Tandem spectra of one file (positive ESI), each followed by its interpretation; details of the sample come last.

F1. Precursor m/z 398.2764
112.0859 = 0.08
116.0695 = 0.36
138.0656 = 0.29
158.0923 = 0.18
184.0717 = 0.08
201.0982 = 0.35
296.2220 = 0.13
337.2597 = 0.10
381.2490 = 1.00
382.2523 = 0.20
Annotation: Neutral losses: NH3 to 381.2490. Low-mass fragments fit 116.0695 C5H10NO2+. Elutes at 7.5 min.

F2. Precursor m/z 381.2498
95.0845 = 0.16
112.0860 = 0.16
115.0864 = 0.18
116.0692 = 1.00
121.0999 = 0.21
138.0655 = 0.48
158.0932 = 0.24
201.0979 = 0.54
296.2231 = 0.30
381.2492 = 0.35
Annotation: Low-mass fragments fit 116.0692 C5H10NO2+, 115.0864 C5H11N2O+. Elutes at 7.5 min.

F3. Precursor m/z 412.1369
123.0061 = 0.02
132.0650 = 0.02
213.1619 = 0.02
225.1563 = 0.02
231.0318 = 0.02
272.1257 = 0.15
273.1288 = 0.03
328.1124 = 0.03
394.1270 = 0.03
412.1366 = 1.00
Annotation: C20H23NNaO7+; most likely C20H23NO7 as [M+Na]+. No structure assigned. This scan alone may not settle the call. Confidence 0.81. Elutes at 7.5 min.
Peak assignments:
  412.1366 C20H23NNaO7+ precursor
  394.1270 C20H21NNaO6+
  132.0650 C5H10NO3+
Candidates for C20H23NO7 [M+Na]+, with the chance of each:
  AI-77-F, CC(C)CC(NC(=O)C(O)C1C=CC(=O)O1)C1Cc2cccc(O)c2C(=O)O1, p=0.43
  something else, p=0.57

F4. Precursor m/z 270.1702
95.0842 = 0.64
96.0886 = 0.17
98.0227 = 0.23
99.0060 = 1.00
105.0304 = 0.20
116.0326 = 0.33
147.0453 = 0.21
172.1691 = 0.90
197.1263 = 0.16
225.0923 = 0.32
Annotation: Low-mass fragments fit 116.0326 C4H6NO3+. Candidate ion formulas, none certain: C14H24NO4+ (55% of fragment height). Elutes at 7.6 min.

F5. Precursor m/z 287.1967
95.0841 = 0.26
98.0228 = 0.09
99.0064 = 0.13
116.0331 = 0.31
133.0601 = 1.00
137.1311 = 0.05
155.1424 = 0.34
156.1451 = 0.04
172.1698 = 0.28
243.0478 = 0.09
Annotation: Ion formula probably C14H27N2O4+. This scan alone may not settle the call. Confidence 0.70. Elutes at 7.6 min.
Peak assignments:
  172.1698 C10H22NO+
  155.1424 C10H19O+
  137.1311 C10H17+
  133.0601 C4H9N2O3+
  116.0331 C4H6NO3+
  99.0064 C4H3O3+
  98.0228 C4H4NO2+
  95.0841 C7H11+
Candidates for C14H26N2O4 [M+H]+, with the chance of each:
  Asn-C10:0, CCCCCCCCCC(=O)NC(CC(N)=O)C(=O)O (in silico), p=0.07
  something else, p=0.93

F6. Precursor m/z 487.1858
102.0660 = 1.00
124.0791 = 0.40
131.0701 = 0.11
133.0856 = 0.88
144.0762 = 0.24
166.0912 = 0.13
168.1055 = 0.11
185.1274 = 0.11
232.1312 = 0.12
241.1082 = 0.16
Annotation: Ion formula probably C28H27N2O6+. This scan alone may not settle the call. Confidence 0.65. Elutes at 7.6 min.
Peak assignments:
  232.1312 C14H18NO2+
  185.1274 C9H17N2O2+
  131.0701 C6H11O3+

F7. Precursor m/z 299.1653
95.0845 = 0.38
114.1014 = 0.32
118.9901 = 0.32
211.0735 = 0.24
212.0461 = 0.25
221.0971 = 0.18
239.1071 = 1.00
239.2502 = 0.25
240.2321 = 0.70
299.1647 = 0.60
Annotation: Ion formula probably C19H23O3+. This scan alone may not settle the call. Confidence 0.51. Elutes at 7.7 min.
Peak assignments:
  299.1647 C19H23O3+ precursor
  239.1071 C16H15O2+
  221.0971 C16H13O+
  211.0735 C14H11O2+
  95.0845 C7H11+

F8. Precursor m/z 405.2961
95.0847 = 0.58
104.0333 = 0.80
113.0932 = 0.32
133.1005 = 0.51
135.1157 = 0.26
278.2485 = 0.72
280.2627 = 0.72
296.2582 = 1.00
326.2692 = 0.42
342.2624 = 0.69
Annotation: Ion formula probably C20H41N2O6+. This scan alone may not settle the call. Confidence 0.61. Elutes at 7.7 min.
Peak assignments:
  342.2624 C19H36NO4+
  326.2692 C19H36NO3+
  296.2582 C18H34NO2+
  280.2627 C18H34NO+
  278.2485 C18H32NO+
  135.1157 C10H15+
  133.1005 C10H13+
  104.0333 C3H6NO3+
  95.0847 C7H11+

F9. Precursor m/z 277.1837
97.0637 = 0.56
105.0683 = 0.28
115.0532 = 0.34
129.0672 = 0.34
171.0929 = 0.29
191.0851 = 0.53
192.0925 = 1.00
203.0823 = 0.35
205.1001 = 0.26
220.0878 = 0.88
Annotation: Unknown. Elutes at 7.7 min.

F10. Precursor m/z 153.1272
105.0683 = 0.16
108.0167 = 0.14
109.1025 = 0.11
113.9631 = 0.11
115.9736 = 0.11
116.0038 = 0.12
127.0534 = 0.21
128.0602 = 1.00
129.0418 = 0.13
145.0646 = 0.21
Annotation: Ion formula probably C10H17O+. This scan alone may not settle the call. Some main peaks are unassigned, so the spectrum may be mixed. Elutes at 7.8 min.

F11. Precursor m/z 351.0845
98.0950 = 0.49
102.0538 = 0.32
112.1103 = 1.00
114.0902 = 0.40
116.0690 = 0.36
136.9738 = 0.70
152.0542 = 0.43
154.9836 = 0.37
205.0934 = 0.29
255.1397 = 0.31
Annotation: Ion formula probably C18H16NaO6+. This ion alone may not settle the call. Some main peaks are unassigned, so the spectrum may be mixed. Elutes at 7.8 min.

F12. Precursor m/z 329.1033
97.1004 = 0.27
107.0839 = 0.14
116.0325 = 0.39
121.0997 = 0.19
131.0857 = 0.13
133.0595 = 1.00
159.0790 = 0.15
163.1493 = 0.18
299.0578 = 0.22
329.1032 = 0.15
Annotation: Ion formula probably C18H17O6+. This scan alone may not settle the call. Elutes at 7.8 min.

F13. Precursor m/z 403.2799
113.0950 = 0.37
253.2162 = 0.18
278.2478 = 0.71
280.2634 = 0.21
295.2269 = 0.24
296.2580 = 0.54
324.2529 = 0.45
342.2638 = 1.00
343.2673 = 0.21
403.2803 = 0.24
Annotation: Candidate ion formulas, none certain: C20H39N2O6+ (100% of fragment height). Elutes at 7.8 min.

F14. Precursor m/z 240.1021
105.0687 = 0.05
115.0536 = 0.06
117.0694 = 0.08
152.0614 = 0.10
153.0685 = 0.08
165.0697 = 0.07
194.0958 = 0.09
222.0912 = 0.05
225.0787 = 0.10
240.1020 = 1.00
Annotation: Ion formula probably C15H14NO2+. This scan alone may not settle the call. Confidence 0.71. Elutes at 7.8 min.
Peak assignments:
  240.1020 C15H14NO2+ precursor
  222.0912 C15H12NO+
  194.0958 C14H12N+
  165.0697 C13H9+
  153.0685 C12H9+
  117.0694 C9H9+
  115.0536 C9H7+
  105.0687 C8H9+

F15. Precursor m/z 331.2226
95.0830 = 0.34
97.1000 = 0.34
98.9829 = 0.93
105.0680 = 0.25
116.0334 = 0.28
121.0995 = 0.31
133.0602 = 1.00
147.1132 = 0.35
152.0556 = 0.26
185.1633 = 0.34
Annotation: C16H31N2O5+; most likely C16H30N2O5 as [M+H]+. No structure assigned. This scan alone may not settle the call. Confidence 0.79. Elutes at 7.9 min.
Peak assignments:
  185.1633 C10H21N2O+
  152.0556 C4H10NO5+
  147.1132 C6H15N2O2+
  133.0602 C4H9N2O3+
  121.0995 C9H13+
  116.0334 C4H6NO3+
  105.0680 C8H9+
  97.1000 C7H13+

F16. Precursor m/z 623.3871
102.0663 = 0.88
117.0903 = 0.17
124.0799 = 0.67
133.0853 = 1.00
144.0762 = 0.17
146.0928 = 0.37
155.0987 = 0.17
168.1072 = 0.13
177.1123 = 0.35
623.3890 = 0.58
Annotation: Ion formula probably C34H56KN4O4+. This ion alone may not settle the call. Confidence 0.61. Elutes at 8.0 min.
Peak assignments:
  623.3890 C34H56KN4O4+ precursor
  144.0762 C5H10N3O2+
  117.0903 C6H13O2+
  102.0663 C3H8N3O+

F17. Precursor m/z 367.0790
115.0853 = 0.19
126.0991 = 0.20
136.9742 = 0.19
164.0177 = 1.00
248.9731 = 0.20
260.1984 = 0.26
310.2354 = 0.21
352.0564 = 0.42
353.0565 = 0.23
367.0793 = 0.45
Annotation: Composition C18H16NaO7+; not identified further. This ion alone may not settle the call. Some main peaks are unassigned, so the spectrum may be mixed. Elutes at 8.1 min.

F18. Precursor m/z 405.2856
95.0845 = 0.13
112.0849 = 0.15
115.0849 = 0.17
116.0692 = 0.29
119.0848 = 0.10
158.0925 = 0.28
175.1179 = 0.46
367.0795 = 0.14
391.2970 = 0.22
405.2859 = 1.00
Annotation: C22H37N4O3+; most likely C22H36N4O3 as [M+H]+. No structure assigned. This scan alone may not settle the call. Confidence 0.72. Elutes at 8.1 min.
Peak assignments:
  405.2859 C22H37N4O3+ precursor
  175.1179 C6H15N4O2+
  158.0925 C6H12N3O2+
  119.0848 C9H11+
  116.0692 C5H10NO2+
  115.0849 C5H11N2O+
  112.0849 C5H10N3+
  95.0845 C7H11+

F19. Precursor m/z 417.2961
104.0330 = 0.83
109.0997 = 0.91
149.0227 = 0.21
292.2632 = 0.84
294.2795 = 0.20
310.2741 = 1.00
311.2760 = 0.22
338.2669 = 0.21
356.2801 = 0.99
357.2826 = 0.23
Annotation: C21H41N2O6+; most likely C21H40N2O6 as [M+H]+. No structure assigned. Confidence 0.77. Elutes at 8.2 min.
Peak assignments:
  356.2801 C20H38NO4+
  338.2669 C20H36NO3+
  310.2741 C19H36NO2+
  294.2795 C19H36NO+
  292.2632 C19H34NO+
  149.0227 C8H5O3+
  109.0997 C8H13+
  104.0330 C3H6NO3+

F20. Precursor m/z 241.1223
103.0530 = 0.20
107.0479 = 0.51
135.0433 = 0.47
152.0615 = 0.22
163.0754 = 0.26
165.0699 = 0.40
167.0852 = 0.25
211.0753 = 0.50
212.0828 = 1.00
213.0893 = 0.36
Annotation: Ion formula probably C16H17O2+. Possibly formed in the source. Confidence 0.68. Elutes at 8.2 min.
Peak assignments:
  213.0893 C14H13O2+
  211.0753 C14H11O2+
  167.0852 C13H11+
  165.0699 C13H9+
  163.0754 C10H11O2+
  135.0433 C8H7O2+
  107.0479 C7H7O+
  103.0530 C8H7+

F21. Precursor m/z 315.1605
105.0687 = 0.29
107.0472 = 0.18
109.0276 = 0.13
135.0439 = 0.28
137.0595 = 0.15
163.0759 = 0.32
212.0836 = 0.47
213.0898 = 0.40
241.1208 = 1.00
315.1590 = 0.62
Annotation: Ion formula probably C19H23O4+. This scan alone may not settle the call. Confidence 0.66. Elutes at 8.2 min.
Peak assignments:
  315.1590 C19H23O4+ precursor
  241.1208 C16H17O2+
  213.0898 C14H13O2+
  163.0759 C10H11O2+
  137.0595 C8H9O2+
  135.0439 C8H7O2+
  109.0276 C6H5O2+
  107.0472 C7H7O+
  105.0687 C8H9+

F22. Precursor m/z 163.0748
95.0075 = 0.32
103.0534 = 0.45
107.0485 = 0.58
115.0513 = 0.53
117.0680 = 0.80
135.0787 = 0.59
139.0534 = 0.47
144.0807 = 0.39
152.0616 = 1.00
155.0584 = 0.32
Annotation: Ion formula probably C10H11O2+. Some main peaks are unassigned, so the spectrum may be mixed. Elutes at 8.2 min.

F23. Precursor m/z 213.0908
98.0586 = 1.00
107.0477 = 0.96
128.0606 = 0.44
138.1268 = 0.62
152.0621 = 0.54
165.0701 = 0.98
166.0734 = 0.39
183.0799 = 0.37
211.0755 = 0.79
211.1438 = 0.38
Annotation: Ion formula probably C14H13O2+. Confidence 0.59. Elutes at 8.2 min.
Peak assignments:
  183.0799 C13H11O+
  165.0701 C13H9+
  107.0477 C7H7O+

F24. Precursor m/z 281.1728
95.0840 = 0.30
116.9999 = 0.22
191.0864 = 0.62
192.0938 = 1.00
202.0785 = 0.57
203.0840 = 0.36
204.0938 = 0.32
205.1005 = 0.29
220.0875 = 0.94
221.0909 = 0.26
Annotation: Candidate ion formulas, none certain: C17H21N4+ (63% of fragment height). Elutes at 8.3 min.

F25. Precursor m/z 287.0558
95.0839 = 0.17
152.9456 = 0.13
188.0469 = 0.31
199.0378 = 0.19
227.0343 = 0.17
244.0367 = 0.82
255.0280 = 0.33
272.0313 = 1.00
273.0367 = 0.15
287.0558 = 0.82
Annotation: Neutral losses: CH4O to 255.0280, C2H4O2 to 227.0343. Candidate ion formulas, none certain: C15H11O6+ (85% of fragment height). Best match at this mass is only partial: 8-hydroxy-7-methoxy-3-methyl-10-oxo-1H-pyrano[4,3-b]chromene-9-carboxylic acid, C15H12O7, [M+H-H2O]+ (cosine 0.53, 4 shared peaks). Elutes at 8.3 min.

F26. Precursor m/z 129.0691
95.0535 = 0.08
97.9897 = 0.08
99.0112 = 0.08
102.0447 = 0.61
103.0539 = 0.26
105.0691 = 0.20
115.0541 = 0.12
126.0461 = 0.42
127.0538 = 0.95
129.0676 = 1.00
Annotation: Composition C10H9+; not identified further. Elutes at 8.4 min.

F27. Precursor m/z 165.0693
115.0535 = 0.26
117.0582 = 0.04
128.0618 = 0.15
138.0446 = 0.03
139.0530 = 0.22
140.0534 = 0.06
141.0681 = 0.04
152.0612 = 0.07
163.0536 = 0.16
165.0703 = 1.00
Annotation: Ion formula probably C13H9+. Elutes at 8.4 min.

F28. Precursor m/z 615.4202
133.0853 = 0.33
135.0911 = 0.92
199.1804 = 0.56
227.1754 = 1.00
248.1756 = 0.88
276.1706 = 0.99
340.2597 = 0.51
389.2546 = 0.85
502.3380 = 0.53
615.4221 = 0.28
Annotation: [M+H]+ of C33H54N6O5; probably GameXPeptide F, CC(C)CC1NC(=O)C(Cc2ccc(N)cc2)NC(=O)C(CC(C)C)NC(=O)C(CC(C)C)NC(=O)C(CC(C)C)NC1=O or a near isomer. Confidence 0.72. Elutes at 8.5 min.
Peak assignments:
  615.4221 C33H55N6O5+ precursor
  389.2546 C21H33N4O3+
  248.1756 C14H22N3O+
  199.1804 C11H23N2O+
  135.0911 C8H11N2+
Candidates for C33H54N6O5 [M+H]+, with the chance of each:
  GameXPeptide F, CC(C)CC1NC(=O)C(Cc2ccc(N)cc2)NC(=O)C(CC(C)C)NC(=O)C(CC(C)C)NC(=O)C(CC(C)C)NC1=O, p=0.72
  something else, p=0.28

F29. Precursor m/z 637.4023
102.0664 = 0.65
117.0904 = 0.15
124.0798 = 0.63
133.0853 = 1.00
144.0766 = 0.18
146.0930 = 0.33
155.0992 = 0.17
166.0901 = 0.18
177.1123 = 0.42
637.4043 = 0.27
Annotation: Tentatively GameXPeptide F, CC(C)CC1NC(=O)C(Cc2ccc(N)cc2)NC(=O)C(CC(C)C)NC(=O)C(CC(C)C)NC(=O)C(CC(C)C)NC1=O or a related isomer (C33H54N6O5, [M+Na]+). This ion alone may not settle the call. Confidence 0.66. Elutes at 8.6 min.
Peak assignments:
  637.4043 C33H54N6NaO5+ precursor
  117.0904 C6H13O2+
  102.0664 C3H8N3O+

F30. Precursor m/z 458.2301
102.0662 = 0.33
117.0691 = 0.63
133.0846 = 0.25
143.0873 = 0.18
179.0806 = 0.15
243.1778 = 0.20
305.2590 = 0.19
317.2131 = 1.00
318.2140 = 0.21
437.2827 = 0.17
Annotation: Ion formula probably C22H37NO7P+. This scan alone may not settle the call. Confidence 0.69. Elutes at 8.6 min.
Peak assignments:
  179.0806 C7H16O3P+
  133.0846 C6H13O3+
  117.0691 C9H9+

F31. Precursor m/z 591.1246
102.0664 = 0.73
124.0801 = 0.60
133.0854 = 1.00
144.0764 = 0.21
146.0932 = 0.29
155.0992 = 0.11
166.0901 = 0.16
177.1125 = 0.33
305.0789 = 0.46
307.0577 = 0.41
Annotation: Composition C32H24NaO10+; not identified further. Elutes at 8.6 min.

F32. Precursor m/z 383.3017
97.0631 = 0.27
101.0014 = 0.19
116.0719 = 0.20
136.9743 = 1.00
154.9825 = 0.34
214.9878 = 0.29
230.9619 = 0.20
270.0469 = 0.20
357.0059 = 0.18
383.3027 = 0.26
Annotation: Ion formula probably C20H39N4O3+. This scan alone may not settle the call. Some main peaks are unassigned, so the spectrum may be mixed. Elutes at 8.6 min.

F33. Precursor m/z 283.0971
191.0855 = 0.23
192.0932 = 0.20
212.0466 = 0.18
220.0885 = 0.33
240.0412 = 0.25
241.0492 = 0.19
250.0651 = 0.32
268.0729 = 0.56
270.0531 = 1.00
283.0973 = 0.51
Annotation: Ion formula probably C17H15O4+. Confidence 0.68. Elutes at 8.7 min.
Peak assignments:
  283.0973 C17H15O4+ precursor
  241.0492 C14H9O4+
  191.0855 C15H11+

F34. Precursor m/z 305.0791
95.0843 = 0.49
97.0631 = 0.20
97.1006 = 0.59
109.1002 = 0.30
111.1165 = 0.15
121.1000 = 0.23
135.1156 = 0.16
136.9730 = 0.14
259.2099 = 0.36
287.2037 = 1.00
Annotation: Low-mass fragments fit 111.1165 C8H15+, 97.1006 C7H13+. Elutes at 8.7 min.

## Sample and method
Organism or sample type: Photorhabdus or Xenorhabdus
MS platform: impact
Preparation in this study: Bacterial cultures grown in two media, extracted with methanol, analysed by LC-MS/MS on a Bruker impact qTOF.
Method: Bruker impact qTOF LC-MS/MS
Extract: methanol
Material: bacterial culture extract
Dataset: PhotoXeno Thai screen
Keywords: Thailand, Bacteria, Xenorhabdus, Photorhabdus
